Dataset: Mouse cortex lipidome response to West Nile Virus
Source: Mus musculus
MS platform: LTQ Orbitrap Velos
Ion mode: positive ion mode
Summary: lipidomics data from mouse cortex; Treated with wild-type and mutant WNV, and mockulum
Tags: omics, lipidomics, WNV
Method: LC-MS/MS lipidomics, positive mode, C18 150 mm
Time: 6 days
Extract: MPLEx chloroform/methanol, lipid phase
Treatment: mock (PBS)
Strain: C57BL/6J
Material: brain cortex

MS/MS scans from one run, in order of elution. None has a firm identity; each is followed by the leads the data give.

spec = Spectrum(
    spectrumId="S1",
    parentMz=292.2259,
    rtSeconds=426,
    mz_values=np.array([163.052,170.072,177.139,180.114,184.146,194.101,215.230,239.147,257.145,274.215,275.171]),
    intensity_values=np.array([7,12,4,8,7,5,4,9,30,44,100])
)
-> Ion C18H30NO2+, likely [M+H]+ of C18H29NO2; structure open. Some main peaks are unassigned, so the spectrum may be mixed.

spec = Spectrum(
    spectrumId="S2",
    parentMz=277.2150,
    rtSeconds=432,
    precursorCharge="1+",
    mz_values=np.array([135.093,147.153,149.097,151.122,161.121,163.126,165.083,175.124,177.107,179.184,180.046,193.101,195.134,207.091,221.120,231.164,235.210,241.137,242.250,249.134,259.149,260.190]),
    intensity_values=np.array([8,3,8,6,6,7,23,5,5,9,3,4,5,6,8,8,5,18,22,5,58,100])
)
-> Tentative composition C18H29O2+. A better scan would help confirm this. Some main peaks are unassigned, so the spectrum may be mixed.

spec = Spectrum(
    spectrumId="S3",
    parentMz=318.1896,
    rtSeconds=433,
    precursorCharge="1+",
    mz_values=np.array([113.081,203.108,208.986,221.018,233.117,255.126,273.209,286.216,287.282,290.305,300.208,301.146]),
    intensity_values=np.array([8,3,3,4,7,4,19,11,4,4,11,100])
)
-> Tentative composition C15H28NO6+. A better scan would help confirm this. Some main peaks are unassigned, so the spectrum may be mixed.

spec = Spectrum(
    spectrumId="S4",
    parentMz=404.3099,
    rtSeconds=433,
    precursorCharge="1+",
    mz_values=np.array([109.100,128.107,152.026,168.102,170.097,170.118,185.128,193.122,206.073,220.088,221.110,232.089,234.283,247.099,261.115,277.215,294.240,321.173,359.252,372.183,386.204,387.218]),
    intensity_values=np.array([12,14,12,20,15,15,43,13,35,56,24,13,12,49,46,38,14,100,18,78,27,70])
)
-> Low-mass fragments fit 170.118 C9H16NO2+, 168.102 C9H14NO2+, 128.107 C7H14NO+, 109.100 C8H13+.

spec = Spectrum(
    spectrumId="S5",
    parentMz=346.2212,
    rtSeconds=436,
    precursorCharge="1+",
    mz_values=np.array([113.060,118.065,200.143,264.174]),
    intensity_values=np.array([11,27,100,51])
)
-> Low-mass fragments fit 118.065 C8H8N+, 113.060 C6H9O2+.

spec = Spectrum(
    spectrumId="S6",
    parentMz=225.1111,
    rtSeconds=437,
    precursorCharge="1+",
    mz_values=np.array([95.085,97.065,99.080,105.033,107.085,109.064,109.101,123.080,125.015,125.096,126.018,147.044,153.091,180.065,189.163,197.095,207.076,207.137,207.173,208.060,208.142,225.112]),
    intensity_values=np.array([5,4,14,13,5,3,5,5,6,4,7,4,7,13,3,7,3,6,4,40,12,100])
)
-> Tentative composition C12H17O4+.

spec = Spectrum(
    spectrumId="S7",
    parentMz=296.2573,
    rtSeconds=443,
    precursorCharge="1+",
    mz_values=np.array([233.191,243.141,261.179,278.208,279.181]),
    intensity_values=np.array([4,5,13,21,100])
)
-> Ion formula C18H34NO2+; adduct and structure open. A better scan would help confirm this. Some main peaks are unassigned, so the spectrum may be mixed.

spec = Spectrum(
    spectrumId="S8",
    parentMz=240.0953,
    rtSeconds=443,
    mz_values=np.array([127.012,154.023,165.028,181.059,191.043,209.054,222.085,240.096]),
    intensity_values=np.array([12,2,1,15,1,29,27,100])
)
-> Mass differences fit H2O to 222.085, CH5N to 209.054.

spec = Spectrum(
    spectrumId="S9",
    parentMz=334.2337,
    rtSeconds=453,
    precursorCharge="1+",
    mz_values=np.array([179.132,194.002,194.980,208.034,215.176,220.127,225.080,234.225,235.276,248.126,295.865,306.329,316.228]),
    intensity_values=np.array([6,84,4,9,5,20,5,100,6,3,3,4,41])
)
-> Ion formula C18H33NNaO3+; adduct and structure open. This ion alone may not settle the call.

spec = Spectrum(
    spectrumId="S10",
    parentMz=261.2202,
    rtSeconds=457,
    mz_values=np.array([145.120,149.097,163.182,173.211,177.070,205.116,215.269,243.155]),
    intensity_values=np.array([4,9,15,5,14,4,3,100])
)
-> Ion formula C18H29O+; adduct and structure open. A better scan would help confirm this. Some main peaks are unassigned, so the spectrum may be mixed.

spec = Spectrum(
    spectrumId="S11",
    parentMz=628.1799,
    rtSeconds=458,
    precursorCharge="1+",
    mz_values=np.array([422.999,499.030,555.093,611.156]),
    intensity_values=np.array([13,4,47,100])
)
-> Mass differences fit NH3 to 611.156. Candidate ion formulas, none certain: C22H34N3O18+ (score 0.61, explains 93%); C34H30NO11+ (score 0.27, explains 93%); C29H35NNaO11S+ (score 0.08, explains 100%). Assuming C22H34N3O18+: assigned ions: 611.156 C22H31N2O18+, 555.093 C18H23N2O18+, 422.999 C8H11N2O18+.

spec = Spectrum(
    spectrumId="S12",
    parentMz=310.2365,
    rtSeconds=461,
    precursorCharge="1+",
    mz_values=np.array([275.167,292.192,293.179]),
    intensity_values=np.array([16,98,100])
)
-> Tentative composition C18H32NO3+. This ion alone may not settle the call. Some main peaks are unassigned, so the spectrum may be mixed.

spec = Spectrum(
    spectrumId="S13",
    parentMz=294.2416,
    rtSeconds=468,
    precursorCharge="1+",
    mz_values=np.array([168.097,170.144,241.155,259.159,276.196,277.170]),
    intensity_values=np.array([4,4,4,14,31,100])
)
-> Ion formula C18H32NO2+; adduct and structure open. A better scan would help confirm this. Some main peaks are unassigned, so the spectrum may be mixed.

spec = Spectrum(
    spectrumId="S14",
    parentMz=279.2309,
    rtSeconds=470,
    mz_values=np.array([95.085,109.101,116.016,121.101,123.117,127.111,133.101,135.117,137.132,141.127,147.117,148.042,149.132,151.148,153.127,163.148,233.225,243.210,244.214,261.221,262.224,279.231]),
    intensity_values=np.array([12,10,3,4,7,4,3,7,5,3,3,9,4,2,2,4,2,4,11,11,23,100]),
    annotation=["C7H11+","C8H13+","","C9H13+","C9H15+","C8H15O+","C10H13+","C10H15+","C10H17+","C9H17O+","C11H15+","","C11H17+","C11H19+","C10H17O+","C12H19+","C17H29+","C18H27+","","C18H29O+","","C18H31O2+ (precursor)"]
)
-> Ion formula C18H31O2+; adduct and structure open. (p = 1.00)

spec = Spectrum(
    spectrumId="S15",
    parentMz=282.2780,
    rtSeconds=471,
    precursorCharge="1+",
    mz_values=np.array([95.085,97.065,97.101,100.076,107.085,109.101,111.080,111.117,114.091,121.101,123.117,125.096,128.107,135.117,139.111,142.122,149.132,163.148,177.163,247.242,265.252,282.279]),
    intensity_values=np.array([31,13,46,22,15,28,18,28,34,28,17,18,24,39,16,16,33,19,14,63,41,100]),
    annotation=["C7H11+","C6H9O+","C7H13+","C5H10NO+","C8H11+","C8H13+","C7H11O+","C8H15+","C6H12NO+","C9H13+","C9H15+","C8H13O+","C7H14NO+","C10H15+","C9H15O+","C8H16NO+","C11H17+","","","C18H31+","C18H33O+","C18H36NO+ (precursor)"]
)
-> Tentatively the lipid FA 18:1 amide (C18H35NO, [M+H]+). (p = 0.53)
